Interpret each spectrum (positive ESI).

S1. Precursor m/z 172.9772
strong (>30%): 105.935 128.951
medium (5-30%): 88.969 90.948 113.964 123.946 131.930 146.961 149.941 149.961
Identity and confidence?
Reads as inorganic or metal-containing ion. Elutes at 0.8 min.

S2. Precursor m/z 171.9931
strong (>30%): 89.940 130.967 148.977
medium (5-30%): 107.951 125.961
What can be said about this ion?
Reads as inorganic or metal-containing ion. Elutes at 1.9 min.

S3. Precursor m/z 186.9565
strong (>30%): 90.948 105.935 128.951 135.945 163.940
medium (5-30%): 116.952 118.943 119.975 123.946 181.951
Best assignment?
Reads as inorganic or metal-containing ion. Elutes at 2.9 min.

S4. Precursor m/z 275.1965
strong (>30%): 132.102 [C6H14NO2+] 138.055 [C7H8NO2+] 144.102 [C7H14NO2+]
medium (5-30%): 94.066 [C6H8N+] 158.118 [C8H16NO2+]
weak (<5%): 275.196 [precursor]
Which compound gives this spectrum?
Ion formula probably C13H27N2O4+. Likely class: Carboxylic acids and derivatives. Elutes at 0.6 min.

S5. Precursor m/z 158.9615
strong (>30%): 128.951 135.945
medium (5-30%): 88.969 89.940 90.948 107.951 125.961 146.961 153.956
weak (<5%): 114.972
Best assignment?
Reads as inorganic or metal-containing ion. Elutes at 2.2 min.

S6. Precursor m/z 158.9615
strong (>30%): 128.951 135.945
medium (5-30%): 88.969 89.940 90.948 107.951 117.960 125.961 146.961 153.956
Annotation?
Reads as inorganic or metal-containing ion. Elutes at 3.5 min.

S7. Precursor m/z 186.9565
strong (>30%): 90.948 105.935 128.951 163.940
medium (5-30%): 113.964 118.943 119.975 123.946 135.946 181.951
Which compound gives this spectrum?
Reads as inorganic or metal-containing ion. Elutes at 0.9 min.

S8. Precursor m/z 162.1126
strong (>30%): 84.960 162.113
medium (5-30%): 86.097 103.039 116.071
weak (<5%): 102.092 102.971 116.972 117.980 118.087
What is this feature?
Ion formula C7H16NO3+; adduct and structure open. Elutes at 0.8 min.

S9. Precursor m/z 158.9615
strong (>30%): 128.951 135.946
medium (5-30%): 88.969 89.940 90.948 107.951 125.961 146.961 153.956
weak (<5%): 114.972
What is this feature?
Reads as inorganic or metal-containing ion. Elutes at 1.0 min.

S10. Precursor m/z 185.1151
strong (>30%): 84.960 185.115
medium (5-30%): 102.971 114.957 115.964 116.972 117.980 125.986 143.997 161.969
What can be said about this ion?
Reads as inorganic or metal-containing ion. Elutes at 2.7 min.

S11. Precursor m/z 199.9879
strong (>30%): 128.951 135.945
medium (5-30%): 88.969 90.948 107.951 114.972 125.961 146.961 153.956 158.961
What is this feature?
Reads as inorganic or metal-containing ion. Elutes at 1.2 min.

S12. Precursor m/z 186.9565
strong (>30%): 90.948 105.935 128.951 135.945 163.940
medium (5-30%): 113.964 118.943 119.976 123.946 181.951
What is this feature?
Reads as inorganic or metal-containing ion. Elutes at 2.4 min.

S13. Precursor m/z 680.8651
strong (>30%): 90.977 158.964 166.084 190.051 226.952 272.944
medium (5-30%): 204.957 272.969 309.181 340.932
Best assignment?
Reads as inorganic or metal-containing ion. Elutes at 0.6 min.

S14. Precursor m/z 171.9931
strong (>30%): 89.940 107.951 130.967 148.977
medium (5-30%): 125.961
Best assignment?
Reads as inorganic or metal-containing ion. Elutes at 2.3 min.

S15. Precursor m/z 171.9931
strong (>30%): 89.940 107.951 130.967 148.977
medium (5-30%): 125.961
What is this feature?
Reads as inorganic or metal-containing ion. Elutes at 1.2 min.

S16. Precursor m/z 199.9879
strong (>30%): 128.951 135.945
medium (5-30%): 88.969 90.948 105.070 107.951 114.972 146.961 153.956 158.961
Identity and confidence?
Reads as inorganic or metal-containing ion. Elutes at 2.8 min.

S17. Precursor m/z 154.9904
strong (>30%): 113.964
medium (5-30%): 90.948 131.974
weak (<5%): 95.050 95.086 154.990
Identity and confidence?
Likely iron adduct ion: FeC4H7N2O+. Elutes at 3.6 min.

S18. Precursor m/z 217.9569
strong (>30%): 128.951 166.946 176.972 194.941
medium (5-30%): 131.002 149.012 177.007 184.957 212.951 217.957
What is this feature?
Reads as inorganic or metal-containing ion. Elutes at 2.9 min.

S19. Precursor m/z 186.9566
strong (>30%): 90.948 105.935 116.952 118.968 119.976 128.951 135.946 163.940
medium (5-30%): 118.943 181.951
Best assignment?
Reads as inorganic or metal-containing ion. Elutes at 3.7 min.

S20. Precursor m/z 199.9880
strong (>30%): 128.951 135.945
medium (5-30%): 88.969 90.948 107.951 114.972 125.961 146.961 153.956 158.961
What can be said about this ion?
Reads as inorganic or metal-containing ion. Elutes at 3.5 min.

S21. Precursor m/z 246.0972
strong (>30%): 246.097 [precursor]
medium (5-30%): 136.076 [C8H10NO+] 146.081 [C6H12NO3+] 152.071 [C8H10NO2+ (loss of C2H6O4)] 154.086 [C8H12NO2+ (loss of C2H4O4)] 182.081 [C9H12NO3+ (loss of CH2O2 + H2O)] 198.077 [C9H12NO4+ (loss of CH4O2)] 200.092 [C9H14NO4+ (loss of CH2O2)] 210.076 [C10H12NO4+ (loss of 2 H2O)]
weak (<5%): 122.060 [C7H8NO+]
Which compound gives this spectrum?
[M+H]+ of C10H15NO6; best candidate, uncertain: Mycosporine glycine, COC1=C(NCC(=O)O)CC(O)(CO)CC1=O. Likely class: Carboxylic acids and derivatives. Elutes at 0.8 min.
Structure candidates for C10H15NO6 [M+H]+, most likely first: Mycosporine glycine, COC1=C(NCC(=O)O)CC(O)(CO)CC1=O (0.53); not listed (0.47)

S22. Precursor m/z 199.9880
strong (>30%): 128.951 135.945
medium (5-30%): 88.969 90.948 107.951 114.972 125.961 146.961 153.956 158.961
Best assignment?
Reads as inorganic or metal-containing ion. Elutes at 3.1 min.

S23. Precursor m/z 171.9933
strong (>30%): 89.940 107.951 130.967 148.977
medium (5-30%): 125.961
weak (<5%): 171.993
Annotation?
Reads as inorganic or metal-containing ion. Elutes at 3.4 min.

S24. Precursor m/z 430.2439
strong (>30%): 216.123 [C10H18NO4+] 430.244 [precursor]
medium (5-30%): 81.071 [C6H9+] 84.081 [C5H10N+ tetrahydropyridinium (piperidine type)] 99.045 [C5H7O2+] 102.092 [C5H12NO+] 115.039 [C5H7O3+ (*C(=O)CCC(=O)OC)] 123.117 [C9H15+] 159.066 [C7H11O4+ (*CCOC(=O)CCC(=O)OC)] 176.092 [C7H14NO4+]
What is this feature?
[M+H]+ of C21H35NO8, probably COC(=O)CCC(=O)OCCN1C(C)(C)CC(OC(=O)CCC(=O)OC)CC1(C)C. Likely class: Carboxylic acids and derivatives. Elutes at 3.2 min.
Structure candidates for C21H35NO8 [M+H]+, most likely first: COC(=O)CCC(=O)OCCN1C(C)(C)CC(OC(=O)CCC(=O)OC)CC1(C)C (0.78); not listed (0.22)

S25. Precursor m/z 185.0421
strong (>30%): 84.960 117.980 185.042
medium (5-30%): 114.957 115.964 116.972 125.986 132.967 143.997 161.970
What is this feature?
Reads as inorganic or metal-containing ion. This scan alone may not settle the call. Elutes at 0.8 min.

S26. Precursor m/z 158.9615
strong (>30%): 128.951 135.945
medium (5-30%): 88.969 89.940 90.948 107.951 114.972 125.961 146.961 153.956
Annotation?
Reads as inorganic or metal-containing ion. Elutes at 1.3 min.

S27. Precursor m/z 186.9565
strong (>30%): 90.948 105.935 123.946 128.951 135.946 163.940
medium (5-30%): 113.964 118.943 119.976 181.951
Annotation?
Reads as inorganic or metal-containing ion. Elutes at 1.2 min.

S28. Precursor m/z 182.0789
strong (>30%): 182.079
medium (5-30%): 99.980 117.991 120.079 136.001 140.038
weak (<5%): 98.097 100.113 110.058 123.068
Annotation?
Ion formula probably C7H13NNaO3+. This scan alone may not settle the call. Elutes at 0.6 min.

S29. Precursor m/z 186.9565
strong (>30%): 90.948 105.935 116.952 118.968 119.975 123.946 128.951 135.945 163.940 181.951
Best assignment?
Reads as inorganic or metal-containing ion. Elutes at 3.4 min.

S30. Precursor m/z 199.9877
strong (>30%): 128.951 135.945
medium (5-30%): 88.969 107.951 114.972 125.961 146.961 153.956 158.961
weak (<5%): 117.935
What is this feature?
Reads as inorganic or metal-containing ion. Elutes at 1.7 min.

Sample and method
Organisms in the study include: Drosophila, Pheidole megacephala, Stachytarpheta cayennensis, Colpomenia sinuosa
Instrument: Q Exactive
Preparation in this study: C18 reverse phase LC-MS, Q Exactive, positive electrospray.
Run details: latitude and longitude as deposited: 21.64 N, 158.07 W; extract: methanol-water (4:1); method: C18 reverse phase, positive mode, Q Exactive; material: insect
Study: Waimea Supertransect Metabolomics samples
